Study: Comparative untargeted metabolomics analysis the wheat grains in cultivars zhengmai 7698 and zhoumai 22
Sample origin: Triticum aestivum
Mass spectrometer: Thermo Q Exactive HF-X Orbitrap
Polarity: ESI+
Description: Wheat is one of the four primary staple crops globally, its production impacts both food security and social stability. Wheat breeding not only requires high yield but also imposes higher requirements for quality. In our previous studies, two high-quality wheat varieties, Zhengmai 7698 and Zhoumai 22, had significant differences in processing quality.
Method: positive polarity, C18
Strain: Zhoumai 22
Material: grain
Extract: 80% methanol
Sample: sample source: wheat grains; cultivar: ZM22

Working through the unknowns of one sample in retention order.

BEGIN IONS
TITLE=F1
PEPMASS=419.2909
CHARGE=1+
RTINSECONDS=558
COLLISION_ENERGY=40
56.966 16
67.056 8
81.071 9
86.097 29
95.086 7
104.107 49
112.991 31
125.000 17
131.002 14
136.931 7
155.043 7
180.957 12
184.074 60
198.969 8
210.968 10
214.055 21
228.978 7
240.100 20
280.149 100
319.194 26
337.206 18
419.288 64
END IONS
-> Low-mass fragments fit 104.107 C5H14NO+, 95.086 C7H11+, 86.097 C5H12N+, 81.071 C6H9+. No formula scored well. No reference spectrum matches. The spectrum may be mixed.

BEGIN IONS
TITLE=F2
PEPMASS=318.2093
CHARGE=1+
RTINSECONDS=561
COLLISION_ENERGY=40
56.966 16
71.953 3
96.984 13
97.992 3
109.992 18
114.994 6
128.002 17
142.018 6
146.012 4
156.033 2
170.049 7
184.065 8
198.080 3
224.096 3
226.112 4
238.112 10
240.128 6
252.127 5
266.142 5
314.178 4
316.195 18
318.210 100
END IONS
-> Reads as calcium adduct ion (CaC18H32NO+). The spectrum may be mixed.

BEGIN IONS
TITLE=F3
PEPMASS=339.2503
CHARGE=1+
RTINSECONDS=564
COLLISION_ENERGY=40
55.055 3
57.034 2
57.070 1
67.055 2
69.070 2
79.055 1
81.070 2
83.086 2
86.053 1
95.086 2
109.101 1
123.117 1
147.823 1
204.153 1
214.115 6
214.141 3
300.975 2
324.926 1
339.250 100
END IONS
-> Low-mass fragments fit 123.117 C9H15+, 109.101 C8H13+, 95.086 C7H11+, 83.086 C6H11+, 81.070 C6H9+, 79.055 C6H7+, 69.070 C5H9+, 67.055 C5H7+, 57.070 C4H9+, 57.034 C3H5O+, 55.055 C4H7+. No formula scored well. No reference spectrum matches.

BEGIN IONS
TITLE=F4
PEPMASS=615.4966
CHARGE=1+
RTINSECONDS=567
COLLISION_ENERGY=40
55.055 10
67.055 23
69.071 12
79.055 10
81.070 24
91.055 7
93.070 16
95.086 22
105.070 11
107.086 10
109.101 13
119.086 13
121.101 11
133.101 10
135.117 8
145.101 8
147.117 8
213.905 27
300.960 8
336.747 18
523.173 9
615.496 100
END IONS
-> Low-mass fragments fit 147.117 C11H15+, 145.101 C11H13+, 135.117 C10H15+, 133.101 C10H13+, 121.101 C9H13+, 119.086 C9H11+, 109.101 C8H13+, 107.086 C8H11+, 105.070 C8H9+, 95.086 C7H11+, 93.070 C7H9+, 91.055 C7H7+, 81.070 C6H9+, 79.055 C6H7+, 69.071 C5H9+, 67.055 C5H7+, 55.055 C4H7+. No formula scored well. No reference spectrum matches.

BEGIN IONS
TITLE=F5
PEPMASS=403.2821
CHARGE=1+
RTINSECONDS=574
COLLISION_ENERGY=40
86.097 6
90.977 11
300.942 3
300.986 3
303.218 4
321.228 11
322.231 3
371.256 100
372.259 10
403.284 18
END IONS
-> Precursor loses CH4O to 371.256. Low-mass fragments fit 86.097 C5H12N+. No formula scored well. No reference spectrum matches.

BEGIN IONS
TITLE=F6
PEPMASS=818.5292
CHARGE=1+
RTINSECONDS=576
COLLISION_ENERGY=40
86.097 27 C5H12N+
104.107 95 C5H14NO+
110.878 7
118.840 9
137.005 7
146.982 25 C2H5NaO4P+
300.964 61
320.117 7
341.327 8
366.857 8
437.205 54
459.247 38
518.323 100 C24H50NNaO7P+
526.169 7
635.461 12
709.558 14
759.454 8
818.527 26 C44H78NNaO9P+ (precursor)
END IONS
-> Ion formula probably C44H78NNaO9P+.

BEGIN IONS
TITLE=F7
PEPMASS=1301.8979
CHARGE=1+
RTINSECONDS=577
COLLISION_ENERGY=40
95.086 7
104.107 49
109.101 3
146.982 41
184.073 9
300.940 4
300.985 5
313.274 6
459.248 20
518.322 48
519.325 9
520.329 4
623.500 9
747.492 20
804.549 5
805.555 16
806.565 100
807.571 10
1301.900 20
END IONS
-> Low-mass fragments fit 104.107 C5H14NO+, 95.086 C7H11+. No formula scored well. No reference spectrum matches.

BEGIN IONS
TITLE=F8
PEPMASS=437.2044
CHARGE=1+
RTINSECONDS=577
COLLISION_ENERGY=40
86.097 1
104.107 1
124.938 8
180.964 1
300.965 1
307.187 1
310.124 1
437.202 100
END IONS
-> Low-mass fragments fit 104.107 C5H14NO+, 86.097 C5H12N+. No formula scored well. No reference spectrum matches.

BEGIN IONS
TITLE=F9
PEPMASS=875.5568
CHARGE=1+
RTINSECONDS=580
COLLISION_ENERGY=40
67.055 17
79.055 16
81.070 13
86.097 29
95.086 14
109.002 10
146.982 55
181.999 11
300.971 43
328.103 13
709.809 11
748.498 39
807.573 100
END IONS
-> Low-mass fragments fit 95.086 C7H11+, 86.097 C5H12N+, 81.070 C6H9+, 79.055 C6H7+, 67.055 C5H7+. No formula scored well. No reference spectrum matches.

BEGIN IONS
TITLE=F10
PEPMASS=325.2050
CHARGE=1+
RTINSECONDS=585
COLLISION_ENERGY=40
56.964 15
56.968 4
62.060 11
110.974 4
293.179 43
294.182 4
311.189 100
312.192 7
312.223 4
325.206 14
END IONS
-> Precursor loses CH4O to 293.179. Low-mass fragments fit 62.060 C2H8NO+. No formula scored well. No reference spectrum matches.

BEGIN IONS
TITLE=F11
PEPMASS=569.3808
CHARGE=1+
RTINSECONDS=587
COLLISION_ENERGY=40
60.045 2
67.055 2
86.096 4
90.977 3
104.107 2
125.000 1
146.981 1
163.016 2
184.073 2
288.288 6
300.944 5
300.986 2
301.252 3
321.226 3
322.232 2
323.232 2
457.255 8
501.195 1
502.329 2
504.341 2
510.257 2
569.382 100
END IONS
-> Low-mass fragments fit 104.107 C5H14NO+, 86.096 C5H12N+, 67.055 C5H7+, 60.045 C2H6NO+. No formula scored well. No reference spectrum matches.

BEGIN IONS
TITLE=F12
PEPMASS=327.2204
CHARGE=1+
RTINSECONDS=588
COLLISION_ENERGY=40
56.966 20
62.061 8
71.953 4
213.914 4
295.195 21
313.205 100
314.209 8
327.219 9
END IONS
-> Low-mass fragments fit 62.061 C2H8NO+. No formula scored well. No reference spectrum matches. The spectrum may be mixed.

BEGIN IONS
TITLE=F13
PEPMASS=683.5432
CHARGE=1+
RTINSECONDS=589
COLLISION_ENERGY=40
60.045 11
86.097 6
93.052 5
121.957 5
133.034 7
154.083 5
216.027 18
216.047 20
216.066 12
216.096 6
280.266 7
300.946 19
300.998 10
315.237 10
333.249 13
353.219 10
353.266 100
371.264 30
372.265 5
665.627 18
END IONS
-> Ion formula probably C38H76NaO8+. This scan alone may not settle the call.

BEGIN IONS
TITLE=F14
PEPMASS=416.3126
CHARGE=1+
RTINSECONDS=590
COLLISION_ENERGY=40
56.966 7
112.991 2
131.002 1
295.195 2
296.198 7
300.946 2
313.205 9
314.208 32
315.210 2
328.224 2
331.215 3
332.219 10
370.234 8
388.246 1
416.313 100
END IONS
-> No formula scored well. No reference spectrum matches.

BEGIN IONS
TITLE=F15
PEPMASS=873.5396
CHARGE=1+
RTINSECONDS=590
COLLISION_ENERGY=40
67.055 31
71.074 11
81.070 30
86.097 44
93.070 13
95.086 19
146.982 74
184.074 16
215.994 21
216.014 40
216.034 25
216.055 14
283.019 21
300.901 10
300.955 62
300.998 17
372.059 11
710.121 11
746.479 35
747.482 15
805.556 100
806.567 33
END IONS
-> Low-mass fragments fit 95.086 C7H11+, 93.070 C7H9+, 86.097 C5H12N+, 81.070 C6H9+, 67.055 C5H7+. No formula scored well. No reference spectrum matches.

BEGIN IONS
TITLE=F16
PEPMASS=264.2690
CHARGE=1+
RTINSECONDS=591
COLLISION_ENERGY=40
55.055 76 C4H7+
57.071 33 C4H9+
67.055 46 C5H7+
69.070 100 C5H9+
71.086 18 C5H11+
79.055 25 C6H7+
81.070 75 C6H9+
83.086 86 C6H11+
93.070 37 C7H9+
95.086 82 C7H11+
97.065 27
97.102 71 C7H13+
107.086 28 C8H11+
109.101 44 C8H13+
111.081 23
111.117 26 C8H15+
121.101 40 C9H13+
123.117 18 C9H15+
135.117 42 C10H15+
149.133 28 C11H17+
247.242 66 C18H31+
264.269 61 C18H34N+ (precursor)
END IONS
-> Tentatively the lipid FA 18:1 amide (C18H35NO, [M+H-H2O]+).

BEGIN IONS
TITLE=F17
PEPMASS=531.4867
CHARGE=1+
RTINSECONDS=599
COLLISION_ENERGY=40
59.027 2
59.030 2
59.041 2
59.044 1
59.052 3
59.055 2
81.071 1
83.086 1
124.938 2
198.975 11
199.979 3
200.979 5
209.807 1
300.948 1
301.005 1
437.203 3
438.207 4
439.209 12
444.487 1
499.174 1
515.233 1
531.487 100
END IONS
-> Low-mass fragments fit 83.086 C6H11+, 81.071 C6H9+. No formula scored well. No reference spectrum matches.

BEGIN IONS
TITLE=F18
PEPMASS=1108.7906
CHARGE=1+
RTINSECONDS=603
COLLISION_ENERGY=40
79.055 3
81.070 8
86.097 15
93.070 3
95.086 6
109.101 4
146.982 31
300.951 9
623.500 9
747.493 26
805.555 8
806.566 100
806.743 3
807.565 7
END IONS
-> Low-mass fragments fit 95.086 C7H11+, 86.097 C5H12N+, 81.070 C6H9+. No formula scored well. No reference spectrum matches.

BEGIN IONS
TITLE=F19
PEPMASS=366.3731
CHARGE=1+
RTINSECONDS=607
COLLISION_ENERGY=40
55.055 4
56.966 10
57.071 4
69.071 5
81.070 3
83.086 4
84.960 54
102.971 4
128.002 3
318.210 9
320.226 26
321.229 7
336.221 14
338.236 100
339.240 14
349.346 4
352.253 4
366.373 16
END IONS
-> Ion formula probably C24H48NO+. The call may need more than this one scan. Some main peaks are unassigned, so the spectrum may be mixed. The spectrum may be mixed.

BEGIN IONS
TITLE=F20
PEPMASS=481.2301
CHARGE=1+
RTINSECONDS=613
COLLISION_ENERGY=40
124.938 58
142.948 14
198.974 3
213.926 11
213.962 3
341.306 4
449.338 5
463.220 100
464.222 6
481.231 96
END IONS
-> Precursor loses H2O to 463.220. No formula scored well. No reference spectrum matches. The spectrum may be mixed.

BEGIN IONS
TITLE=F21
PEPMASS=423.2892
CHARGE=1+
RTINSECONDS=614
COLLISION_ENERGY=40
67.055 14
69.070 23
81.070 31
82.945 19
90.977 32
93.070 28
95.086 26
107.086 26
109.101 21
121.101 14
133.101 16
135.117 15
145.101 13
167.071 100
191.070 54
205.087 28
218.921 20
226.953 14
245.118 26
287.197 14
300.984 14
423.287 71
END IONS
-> Low-mass fragments fit 145.101 C11H13+, 135.117 C10H15+, 133.101 C10H13+, 121.101 C9H13+, 109.101 C8H13+, 107.086 C8H11+, 95.086 C7H11+, 93.070 C7H9+, 81.070 C6H9+, 69.070 C5H9+, 67.055 C5H7+. No formula scored well. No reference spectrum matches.

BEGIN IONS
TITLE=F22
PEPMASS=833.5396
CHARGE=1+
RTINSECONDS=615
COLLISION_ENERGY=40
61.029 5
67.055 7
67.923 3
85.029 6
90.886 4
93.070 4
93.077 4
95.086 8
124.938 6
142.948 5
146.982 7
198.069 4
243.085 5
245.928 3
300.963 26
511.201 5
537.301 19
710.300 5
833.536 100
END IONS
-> Low-mass fragments fit 95.086 C7H11+, 93.070 C7H9+, 85.029 C4H5O2+, 67.055 C5H7+, 61.029 C2H5O2+. No formula scored well. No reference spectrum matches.
